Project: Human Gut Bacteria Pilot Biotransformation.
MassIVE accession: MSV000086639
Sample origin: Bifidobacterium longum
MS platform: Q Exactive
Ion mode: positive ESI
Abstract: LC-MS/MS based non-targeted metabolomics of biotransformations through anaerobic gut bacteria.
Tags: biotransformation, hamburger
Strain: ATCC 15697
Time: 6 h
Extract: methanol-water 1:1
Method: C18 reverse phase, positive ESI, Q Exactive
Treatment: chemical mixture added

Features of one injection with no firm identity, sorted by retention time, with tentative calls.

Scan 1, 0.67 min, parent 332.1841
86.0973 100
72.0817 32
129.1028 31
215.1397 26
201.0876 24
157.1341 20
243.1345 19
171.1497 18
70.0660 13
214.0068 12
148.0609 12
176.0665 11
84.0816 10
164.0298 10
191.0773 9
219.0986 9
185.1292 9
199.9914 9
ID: Small ions: 171.1497 C9H19N2O+, 157.1341 C8H17N2O+, 129.1028 C6H13N2O+, 86.0973 C5H12N+, 84.0816 C5H10N+, 72.0817 C4H10N+. Possible markers: 86.0973 (leucine or isoleucine immonium). No formula scored well. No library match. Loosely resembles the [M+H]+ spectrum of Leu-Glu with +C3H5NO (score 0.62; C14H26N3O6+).

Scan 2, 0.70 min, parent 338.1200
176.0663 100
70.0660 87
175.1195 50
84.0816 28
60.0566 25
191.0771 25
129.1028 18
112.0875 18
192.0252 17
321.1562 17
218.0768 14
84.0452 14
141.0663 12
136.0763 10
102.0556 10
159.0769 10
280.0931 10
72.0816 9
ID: Losses from the precursor: C6H10O5 to 176.0663. Small ions: 141.0663 C6H9N2O2+, 136.0763 C8H10NO+, 129.1028 C6H13N2O+, 112.0875 C5H10N3+, 102.0556 C4H8NO2+, 84.0816 C5H10N+, 84.0452 C4H6NO+, 70.0660 C4H8N+. Possible markers: 84.0816 (lysine or pipecolate immonium), 70.0660 (proline immonium). No formula scored well. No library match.

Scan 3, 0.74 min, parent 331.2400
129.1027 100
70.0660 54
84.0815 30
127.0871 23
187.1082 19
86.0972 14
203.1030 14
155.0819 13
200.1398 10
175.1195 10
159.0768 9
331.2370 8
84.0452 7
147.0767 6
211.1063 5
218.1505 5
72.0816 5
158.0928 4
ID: Small ions: 155.0819 C7H11N2O2+, 129.1027 C6H13N2O+, 127.0871 C6H11N2O+, 86.0972 C5H12N+, 84.0815 C5H10N+, 84.0452 C4H6NO+, 70.0660 C4H8N+. Possible markers: 84.0815 (lysine or pipecolate immonium), 70.0660 (proline immonium). Formula candidates: C20H31N2O2+, score 0.10. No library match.

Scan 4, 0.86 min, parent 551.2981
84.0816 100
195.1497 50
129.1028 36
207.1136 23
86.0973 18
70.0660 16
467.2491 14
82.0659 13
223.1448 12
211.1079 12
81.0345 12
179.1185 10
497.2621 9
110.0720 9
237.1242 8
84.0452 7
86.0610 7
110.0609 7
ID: Small ions: 129.1028 C6H13N2O+, 110.0720 C5H8N3+, 110.0609 C6H8NO+, 86.0973 C5H12N+, 86.0610 C4H8NO+, 84.0816 C5H10N+, 84.0452 C4H6NO+, 82.0659 C5H8N+. Possible markers: 86.0973 (leucine or isoleucine immonium), 84.0816 (lysine or pipecolate immonium). No formula scored well. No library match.

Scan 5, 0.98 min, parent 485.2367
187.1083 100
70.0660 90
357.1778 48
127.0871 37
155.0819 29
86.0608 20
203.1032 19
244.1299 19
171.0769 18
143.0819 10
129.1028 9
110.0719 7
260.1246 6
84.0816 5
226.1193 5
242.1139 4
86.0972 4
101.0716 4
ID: Ion C20H33N6O8+, likely [M+H]+ of C20H32N6O8; structure open. Likely class: Polypeptides. Confidence 0.77.

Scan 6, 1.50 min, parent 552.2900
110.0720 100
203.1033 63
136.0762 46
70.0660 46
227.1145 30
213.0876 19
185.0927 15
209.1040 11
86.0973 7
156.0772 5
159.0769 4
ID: Small ions: 136.0762 C8H10NO+, 110.0720 C5H8N3+, 86.0973 C5H12N+. Possible markers: 136.0762 (tyrosine immonium), 110.0720 (histidine immonium). No formula scored well. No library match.

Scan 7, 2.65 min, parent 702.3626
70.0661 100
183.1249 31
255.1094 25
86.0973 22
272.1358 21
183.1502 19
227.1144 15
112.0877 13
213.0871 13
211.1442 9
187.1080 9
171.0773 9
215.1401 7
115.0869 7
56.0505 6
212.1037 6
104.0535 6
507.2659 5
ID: Small ions: 171.0773 C7H11N2O3+, 115.0869 C5H11N2O+, 112.0877 C5H10N3+, 86.0973 C5H12N+. Possible markers: 86.0973 (leucine or isoleucine immonium). No formula scored well. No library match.

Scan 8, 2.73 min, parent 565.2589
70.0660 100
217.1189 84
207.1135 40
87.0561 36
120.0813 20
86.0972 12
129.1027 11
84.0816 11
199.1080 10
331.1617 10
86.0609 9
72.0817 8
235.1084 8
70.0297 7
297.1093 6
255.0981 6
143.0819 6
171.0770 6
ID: Small ions: 143.0819 C6H11N2O2+, 129.1027 C6H13N2O+, 120.0813 C8H10N+, 87.0561 C3H7N2O+, 86.0972 C5H12N+, 86.0609 C4H8NO+, 84.0816 C5H10N+, 70.0660 C4H8N+. Possible markers: 120.0813 (phenylalanine immonium), 70.0660 (proline immonium). No formula scored well. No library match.

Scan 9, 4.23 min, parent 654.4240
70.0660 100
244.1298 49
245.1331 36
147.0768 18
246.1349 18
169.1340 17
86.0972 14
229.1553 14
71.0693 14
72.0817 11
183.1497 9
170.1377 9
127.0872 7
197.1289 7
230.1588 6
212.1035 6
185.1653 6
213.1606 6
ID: Small ions: 169.1340 C9H17N2O+, 147.0768 C5H11N2O3+, 127.0872 C6H11N2O+, 86.0972 C5H12N+, 72.0817 C4H10N+. No formula scored well. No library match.

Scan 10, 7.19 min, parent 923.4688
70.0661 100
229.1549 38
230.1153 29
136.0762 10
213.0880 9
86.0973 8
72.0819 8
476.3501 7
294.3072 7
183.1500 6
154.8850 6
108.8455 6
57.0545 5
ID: Assigned ions: 229.1549 C11H21N2O3+, 213.0880 C9H13N2O4+, 136.0762 C8H10NO+, 70.0661 C4H8N+. Tentative composition C49H63N8O10+. Confidence 0.61.

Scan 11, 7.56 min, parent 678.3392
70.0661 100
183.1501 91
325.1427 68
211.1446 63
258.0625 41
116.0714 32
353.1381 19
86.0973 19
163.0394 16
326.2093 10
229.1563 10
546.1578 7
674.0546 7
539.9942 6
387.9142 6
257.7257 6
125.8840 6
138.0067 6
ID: Small ions: 116.0714 C5H10NO2+, 86.0973 C5H12N+. Possible markers: 86.0973 (leucine or isoleucine immonium). No formula scored well. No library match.

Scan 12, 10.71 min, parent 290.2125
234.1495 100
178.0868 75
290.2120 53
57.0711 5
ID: Losses from the precursor: C4H8 to 234.1495. Fragment formulas: 234.1495 C14H20NO2+, 178.0868 C10H12NO2+, 57.0711 C4H9+. Ion C18H28NO2+, likely [M+H]+ of C18H27NO2; structure open. Confidence 0.87.
Candidates for C18H27NO2 [M+H]+, with the chance of each: 1-(3,5-ditert-butyl-4-hydroxyphenyl)pyrrolidin-2-one, CC(C)(C)c1cc(N2CCCC2=O)cc(C(C)(C)C)c1O (0.13) | other (0.87)
